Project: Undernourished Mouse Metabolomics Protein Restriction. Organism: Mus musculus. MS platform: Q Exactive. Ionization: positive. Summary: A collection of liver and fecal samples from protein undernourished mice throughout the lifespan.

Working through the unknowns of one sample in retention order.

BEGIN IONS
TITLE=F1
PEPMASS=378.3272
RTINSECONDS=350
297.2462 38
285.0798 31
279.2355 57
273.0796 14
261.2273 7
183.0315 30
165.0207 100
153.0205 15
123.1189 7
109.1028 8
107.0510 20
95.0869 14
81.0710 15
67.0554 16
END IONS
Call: Small ions: 81.0710 C6H9+, 67.0554 C5H7+.

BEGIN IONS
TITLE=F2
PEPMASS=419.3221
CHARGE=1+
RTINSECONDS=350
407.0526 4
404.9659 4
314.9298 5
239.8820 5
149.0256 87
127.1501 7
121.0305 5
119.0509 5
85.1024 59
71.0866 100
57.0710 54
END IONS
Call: Small ions: 85.1024 C6H13+, 71.0866 C5H11+, 57.0710 C4H9+.

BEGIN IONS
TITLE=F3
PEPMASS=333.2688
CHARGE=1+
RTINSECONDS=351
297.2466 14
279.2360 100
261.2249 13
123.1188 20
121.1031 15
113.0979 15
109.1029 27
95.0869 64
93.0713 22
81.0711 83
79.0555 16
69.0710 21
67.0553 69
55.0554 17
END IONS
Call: Neutral losses: 2 H2O to 297.2466, 3 H2O to 279.2360. Small ions: 81.0711 C6H9+, 79.0555 C6H7+, 69.0710 C5H9+, 67.0553 C5H7+, 55.0554 C4H7+.

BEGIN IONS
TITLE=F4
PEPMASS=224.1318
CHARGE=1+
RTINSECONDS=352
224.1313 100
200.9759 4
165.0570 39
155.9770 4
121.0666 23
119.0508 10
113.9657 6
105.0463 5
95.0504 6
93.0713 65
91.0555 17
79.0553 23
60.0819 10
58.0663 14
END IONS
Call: Neutral losses: C3H9N to 165.0570. Small ions: 60.0819 C3H10N+, 58.0663 C3H8N+.

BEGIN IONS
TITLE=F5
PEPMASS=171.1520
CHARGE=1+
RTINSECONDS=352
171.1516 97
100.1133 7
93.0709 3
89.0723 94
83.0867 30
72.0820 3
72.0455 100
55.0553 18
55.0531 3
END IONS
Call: Small ions: 100.1133 C6H14N+, 83.0867 C6H11+, 72.0455 C3H6NO+, 55.0553 C4H7+.

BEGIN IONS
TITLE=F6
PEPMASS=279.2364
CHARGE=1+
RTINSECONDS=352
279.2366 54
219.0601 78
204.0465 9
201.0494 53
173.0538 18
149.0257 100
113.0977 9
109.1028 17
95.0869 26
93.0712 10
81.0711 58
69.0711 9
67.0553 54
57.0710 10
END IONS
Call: Small ions: 69.0711 C5H9+, 67.0553 C5H7+, 57.0710 C4H9+.

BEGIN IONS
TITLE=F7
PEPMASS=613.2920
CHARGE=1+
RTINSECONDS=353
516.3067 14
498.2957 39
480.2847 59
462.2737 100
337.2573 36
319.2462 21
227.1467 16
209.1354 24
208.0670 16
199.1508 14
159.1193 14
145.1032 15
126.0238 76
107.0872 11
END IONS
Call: No confident match or formula.

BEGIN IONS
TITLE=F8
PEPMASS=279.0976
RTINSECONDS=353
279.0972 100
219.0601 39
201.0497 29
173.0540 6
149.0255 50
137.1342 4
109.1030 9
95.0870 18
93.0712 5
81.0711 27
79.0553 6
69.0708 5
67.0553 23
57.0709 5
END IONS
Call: Tentative composition C13H15N2O5+. The call may need more than this one scan. Confidence 0.65.
Peak assignments: 279.0972 = precursor | 201.0497 = C7H9N2O5+ (C6H6 lost) | 81.0711 = C6H9+ | 79.0553 = C6H7+ | 69.0708 = C5H9+ | 67.0553 = C5H7+ | 57.0709 = C4H9+

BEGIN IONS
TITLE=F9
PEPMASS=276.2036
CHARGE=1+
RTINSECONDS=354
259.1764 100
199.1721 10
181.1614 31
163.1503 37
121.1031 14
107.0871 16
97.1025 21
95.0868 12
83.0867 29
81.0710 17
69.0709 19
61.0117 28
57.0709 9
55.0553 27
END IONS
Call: Neutral losses: NH3 to 259.1764. Small ions: 69.0709 C5H9+, 57.0709 C4H9+, 55.0553 C4H7+.

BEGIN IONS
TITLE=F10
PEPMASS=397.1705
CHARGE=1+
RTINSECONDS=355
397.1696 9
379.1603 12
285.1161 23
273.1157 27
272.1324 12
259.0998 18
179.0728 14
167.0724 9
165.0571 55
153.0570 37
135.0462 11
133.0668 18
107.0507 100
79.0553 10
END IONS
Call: Neutral losses: H2O to 379.1603. Small ions: 79.0553 C6H7+.

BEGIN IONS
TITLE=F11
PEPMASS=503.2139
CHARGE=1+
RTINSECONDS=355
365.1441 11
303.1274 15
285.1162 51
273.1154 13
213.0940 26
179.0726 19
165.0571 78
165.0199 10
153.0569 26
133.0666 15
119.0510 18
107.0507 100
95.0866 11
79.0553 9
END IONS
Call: Small ions: 95.0866 C7H11+, 79.0553 C6H7+.

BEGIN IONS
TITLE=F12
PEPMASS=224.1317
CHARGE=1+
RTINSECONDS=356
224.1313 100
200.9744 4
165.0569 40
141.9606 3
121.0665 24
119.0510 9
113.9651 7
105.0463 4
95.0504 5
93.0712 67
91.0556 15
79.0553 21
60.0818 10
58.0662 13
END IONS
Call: Neutral losses: C3H9N to 165.0569. Small ions: 60.0818 C3H10N+, 58.0662 C3H8N+.

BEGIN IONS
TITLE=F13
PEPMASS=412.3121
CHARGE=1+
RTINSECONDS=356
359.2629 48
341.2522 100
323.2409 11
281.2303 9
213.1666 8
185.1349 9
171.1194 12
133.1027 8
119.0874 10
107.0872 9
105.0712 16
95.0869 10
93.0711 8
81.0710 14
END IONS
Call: Small ions: 93.0711 C7H9+, 81.0710 C6H9+.

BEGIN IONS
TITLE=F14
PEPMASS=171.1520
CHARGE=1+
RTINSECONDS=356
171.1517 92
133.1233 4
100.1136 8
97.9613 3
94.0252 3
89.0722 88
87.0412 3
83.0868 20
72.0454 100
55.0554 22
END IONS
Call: Small ions: 72.0454 C3H6NO+, 55.0554 C4H7+.

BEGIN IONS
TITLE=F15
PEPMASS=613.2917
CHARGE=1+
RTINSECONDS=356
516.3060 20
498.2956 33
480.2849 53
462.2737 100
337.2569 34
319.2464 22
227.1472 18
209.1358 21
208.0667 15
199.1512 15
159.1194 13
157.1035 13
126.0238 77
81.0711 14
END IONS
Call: Small ions: 81.0711 C6H9+.

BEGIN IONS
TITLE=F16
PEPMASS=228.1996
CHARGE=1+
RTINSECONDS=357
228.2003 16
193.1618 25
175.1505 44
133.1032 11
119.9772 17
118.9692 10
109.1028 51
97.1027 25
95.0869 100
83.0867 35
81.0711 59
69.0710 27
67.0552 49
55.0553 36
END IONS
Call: Neutral losses: H2O + NH3 to 193.1618.

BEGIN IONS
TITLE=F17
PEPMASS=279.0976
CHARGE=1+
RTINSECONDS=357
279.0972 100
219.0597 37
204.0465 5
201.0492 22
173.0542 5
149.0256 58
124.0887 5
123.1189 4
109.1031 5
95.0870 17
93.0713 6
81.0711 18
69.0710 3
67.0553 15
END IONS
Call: Tentative composition C13H15N2O5+. The call may need more than this one scan.

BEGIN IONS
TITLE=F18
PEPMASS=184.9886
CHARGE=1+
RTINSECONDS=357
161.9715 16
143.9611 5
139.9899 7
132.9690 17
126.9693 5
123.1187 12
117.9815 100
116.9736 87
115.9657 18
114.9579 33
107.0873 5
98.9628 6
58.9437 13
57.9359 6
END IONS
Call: Likely inorganic or metal-containing ion. This scan alone may not settle the call. Confidence 0.76.

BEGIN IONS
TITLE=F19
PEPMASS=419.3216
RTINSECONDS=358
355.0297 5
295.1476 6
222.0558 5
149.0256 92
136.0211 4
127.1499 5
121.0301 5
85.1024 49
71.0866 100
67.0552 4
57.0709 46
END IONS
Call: Small ions: 85.1024 C6H13+, 71.0866 C5H11+, 57.0709 C4H9+.

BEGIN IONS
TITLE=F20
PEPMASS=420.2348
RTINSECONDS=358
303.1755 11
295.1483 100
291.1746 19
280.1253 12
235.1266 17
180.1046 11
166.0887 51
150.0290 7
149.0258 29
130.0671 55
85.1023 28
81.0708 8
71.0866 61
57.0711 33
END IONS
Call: Small ions: 85.1023 C6H13+, 81.0708 C6H9+, 71.0866 C5H11+, 57.0711 C4H9+.

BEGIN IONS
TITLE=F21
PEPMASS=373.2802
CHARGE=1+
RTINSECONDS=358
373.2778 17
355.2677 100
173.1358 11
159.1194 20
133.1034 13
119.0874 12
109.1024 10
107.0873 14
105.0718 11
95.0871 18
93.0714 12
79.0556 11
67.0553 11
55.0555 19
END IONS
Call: Tentative composition C20H38NO5+. The selected precursor is its M+1 isotope peak.

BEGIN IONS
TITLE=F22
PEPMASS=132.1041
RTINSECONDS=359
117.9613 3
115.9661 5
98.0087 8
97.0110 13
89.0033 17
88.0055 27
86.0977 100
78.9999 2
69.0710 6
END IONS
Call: Neutral losses: CH2O2 to 86.0977. Small ions: 86.0977 C5H12N+, 69.0710 C5H9+. Often a marker: 86.0977 (leucine or isoleucine immonium); isomers are possible.

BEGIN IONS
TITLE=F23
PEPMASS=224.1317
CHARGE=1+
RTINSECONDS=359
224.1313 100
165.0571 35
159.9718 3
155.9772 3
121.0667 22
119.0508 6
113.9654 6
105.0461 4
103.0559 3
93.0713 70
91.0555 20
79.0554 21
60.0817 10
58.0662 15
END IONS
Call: Neutral losses: C3H9N to 165.0571. Small ions: 60.0817 C3H10N+, 58.0662 C3H8N+.

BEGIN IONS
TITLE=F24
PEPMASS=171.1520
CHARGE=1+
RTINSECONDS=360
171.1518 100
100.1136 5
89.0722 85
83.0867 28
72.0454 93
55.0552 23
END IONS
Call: Small ions: 83.0867 C6H11+, 72.0454 C3H6NO+, 55.0552 C4H7+.

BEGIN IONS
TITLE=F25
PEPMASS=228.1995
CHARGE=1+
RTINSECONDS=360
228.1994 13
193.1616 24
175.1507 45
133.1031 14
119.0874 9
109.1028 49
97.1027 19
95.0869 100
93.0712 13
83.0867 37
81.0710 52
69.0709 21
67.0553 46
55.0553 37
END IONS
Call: Neutral losses: H2O + NH3 to 193.1616.

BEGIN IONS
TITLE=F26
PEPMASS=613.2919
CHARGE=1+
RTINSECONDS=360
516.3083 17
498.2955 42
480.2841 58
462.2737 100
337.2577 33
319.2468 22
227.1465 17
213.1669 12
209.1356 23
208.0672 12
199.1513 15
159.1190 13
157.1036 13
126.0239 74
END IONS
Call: Unknown.

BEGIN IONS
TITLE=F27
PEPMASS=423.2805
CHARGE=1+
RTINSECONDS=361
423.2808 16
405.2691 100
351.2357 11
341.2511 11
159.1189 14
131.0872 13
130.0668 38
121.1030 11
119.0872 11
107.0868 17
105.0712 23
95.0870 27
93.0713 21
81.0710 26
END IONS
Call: Neutral losses: H2O to 405.2691. Small ions: 81.0710 C6H9+.

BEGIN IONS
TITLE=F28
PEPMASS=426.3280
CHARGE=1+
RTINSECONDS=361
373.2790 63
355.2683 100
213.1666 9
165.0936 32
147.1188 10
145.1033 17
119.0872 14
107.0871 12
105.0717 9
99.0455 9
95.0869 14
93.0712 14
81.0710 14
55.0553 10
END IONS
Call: Small ions: 81.0710 C6H9+, 55.0553 C4H7+.

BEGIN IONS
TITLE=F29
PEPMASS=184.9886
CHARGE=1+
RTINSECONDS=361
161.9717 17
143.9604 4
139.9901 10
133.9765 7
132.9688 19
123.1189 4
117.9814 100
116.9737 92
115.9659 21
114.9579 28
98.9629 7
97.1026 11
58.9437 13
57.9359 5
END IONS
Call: Likely inorganic or metal-containing ion. This scan alone may not settle the call. Confidence 0.76.
